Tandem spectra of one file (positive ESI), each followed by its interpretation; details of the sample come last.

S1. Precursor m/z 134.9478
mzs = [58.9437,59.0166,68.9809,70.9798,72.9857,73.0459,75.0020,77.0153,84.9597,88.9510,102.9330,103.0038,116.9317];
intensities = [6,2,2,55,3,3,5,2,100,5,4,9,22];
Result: Reads as inorganic or metal-containing ion. Estimated probability 0.80. Retention time: 518 s.

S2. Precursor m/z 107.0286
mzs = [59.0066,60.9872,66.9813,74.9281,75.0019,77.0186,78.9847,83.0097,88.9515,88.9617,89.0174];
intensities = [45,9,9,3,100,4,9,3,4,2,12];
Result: Precursor loses H2O to 89.0174, CH4O to 75.0019. Retention time: 519 s.

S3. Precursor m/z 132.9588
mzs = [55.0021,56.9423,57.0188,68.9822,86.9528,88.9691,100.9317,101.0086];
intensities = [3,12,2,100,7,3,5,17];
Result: Reads as inorganic or metal-containing ion. Estimated probability 0.80. Retention time: 519 s.

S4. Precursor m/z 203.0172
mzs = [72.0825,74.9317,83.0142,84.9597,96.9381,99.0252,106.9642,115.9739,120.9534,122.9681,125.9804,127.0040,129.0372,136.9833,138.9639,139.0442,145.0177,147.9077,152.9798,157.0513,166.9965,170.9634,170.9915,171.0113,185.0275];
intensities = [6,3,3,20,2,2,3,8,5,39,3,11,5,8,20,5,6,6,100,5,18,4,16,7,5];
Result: Reads as inorganic or metal-containing ion. Estimated probability 0.80. Retention time: 522 s.

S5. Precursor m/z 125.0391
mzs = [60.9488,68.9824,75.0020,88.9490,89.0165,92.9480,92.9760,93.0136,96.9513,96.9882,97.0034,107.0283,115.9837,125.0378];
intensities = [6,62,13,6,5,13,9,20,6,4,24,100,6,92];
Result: Probably not a sample metabolite as such: aluminium adduct ion, AlC2H10O4+. Estimated probability 0.79. Retention time: 523 s.

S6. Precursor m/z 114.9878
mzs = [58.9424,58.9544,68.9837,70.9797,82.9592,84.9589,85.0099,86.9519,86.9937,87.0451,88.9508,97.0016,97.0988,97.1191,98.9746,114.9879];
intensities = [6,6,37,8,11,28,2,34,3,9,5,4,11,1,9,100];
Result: Reads as inorganic or metal-containing ion. Estimated probability 0.80. Retention time: 525 s.

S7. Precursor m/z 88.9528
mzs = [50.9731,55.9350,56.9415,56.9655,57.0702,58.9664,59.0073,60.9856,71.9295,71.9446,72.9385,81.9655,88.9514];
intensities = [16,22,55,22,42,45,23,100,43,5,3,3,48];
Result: Reads as inorganic or metal-containing ion. Estimated probability 0.80. Retention time: 526 s.

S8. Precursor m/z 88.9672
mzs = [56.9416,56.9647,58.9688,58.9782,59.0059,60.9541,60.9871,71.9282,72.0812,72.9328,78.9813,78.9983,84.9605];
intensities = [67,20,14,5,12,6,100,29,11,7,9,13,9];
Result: Reads as inorganic or metal-containing ion. Estimated probability 0.80. Retention time: 527 s.

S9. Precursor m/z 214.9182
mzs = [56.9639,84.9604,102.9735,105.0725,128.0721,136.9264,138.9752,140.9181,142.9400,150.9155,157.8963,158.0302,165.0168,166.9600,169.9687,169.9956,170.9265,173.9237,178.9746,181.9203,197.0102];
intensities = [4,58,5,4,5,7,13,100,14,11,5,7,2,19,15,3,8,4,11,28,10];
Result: Reads as inorganic or metal-containing ion. A better scan would help confirm this. Estimated probability 0.73. Retention time: 529 s.

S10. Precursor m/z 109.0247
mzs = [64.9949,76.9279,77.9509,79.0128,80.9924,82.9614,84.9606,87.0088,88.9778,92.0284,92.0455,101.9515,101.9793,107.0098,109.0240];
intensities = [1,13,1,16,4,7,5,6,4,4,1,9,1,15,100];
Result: Precursor loses C2H4 to 80.9924, CH2O to 79.0128. Retention time: 532 s.

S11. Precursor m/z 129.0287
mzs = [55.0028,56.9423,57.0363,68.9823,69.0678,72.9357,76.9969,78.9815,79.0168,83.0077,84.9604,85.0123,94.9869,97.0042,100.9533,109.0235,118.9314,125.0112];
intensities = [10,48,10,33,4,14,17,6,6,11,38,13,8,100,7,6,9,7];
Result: Reads as inorganic or metal-containing ion. A better scan would help confirm this. Estimated probability 0.77. Retention time: 534 s.

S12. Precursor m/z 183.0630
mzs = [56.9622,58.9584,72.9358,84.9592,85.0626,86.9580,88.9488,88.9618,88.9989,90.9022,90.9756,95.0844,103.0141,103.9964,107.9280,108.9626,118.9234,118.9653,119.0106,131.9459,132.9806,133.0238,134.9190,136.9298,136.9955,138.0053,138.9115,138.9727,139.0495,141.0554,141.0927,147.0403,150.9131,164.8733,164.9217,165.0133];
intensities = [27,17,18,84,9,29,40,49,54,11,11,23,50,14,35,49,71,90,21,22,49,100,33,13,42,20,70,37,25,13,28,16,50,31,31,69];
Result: Precursor loses 2 H2O to 147.0403, C2H7N to 138.0053. Retention time: 534 s.

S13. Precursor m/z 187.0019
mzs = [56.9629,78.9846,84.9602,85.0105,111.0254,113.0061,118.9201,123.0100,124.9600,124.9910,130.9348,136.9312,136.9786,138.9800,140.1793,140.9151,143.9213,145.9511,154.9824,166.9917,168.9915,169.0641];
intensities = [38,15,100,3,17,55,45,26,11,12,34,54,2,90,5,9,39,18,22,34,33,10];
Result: Tentative composition C3H8O7P+. A better scan would help confirm this. Some main peaks are unassigned, so the spectrum may be mixed. Retention time: 536 s.

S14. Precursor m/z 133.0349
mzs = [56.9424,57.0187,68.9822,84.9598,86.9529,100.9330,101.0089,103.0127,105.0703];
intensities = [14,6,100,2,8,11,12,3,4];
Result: Probably not a sample metabolite as such: magnesium adduct ion, MgC3H9O4+. Estimated probability 0.74. Retention time: 536 s.

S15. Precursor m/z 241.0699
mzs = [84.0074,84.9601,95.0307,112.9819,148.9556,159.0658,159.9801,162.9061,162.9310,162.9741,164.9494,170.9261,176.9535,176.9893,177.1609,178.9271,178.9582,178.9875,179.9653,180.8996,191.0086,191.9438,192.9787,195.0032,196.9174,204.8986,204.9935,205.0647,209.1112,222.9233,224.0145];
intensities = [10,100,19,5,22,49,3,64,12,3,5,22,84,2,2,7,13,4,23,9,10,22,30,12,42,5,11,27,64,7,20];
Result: Tentative composition C9H14NaO6+. A better scan would help confirm this. Some main peaks are unassigned, so the spectrum may be mixed. Retention time: 539 s.

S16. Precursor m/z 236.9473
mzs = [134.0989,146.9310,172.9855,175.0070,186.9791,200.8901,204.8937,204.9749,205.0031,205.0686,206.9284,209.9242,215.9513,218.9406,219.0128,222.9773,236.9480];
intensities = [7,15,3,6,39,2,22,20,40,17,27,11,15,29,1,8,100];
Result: Tentative composition C6H3Cl2N2O4+. A better scan would help confirm this. Retention time: 541 s.

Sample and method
Acquired on: 6545 Q-TOF LC/MS
This injection: run type: blank
Study: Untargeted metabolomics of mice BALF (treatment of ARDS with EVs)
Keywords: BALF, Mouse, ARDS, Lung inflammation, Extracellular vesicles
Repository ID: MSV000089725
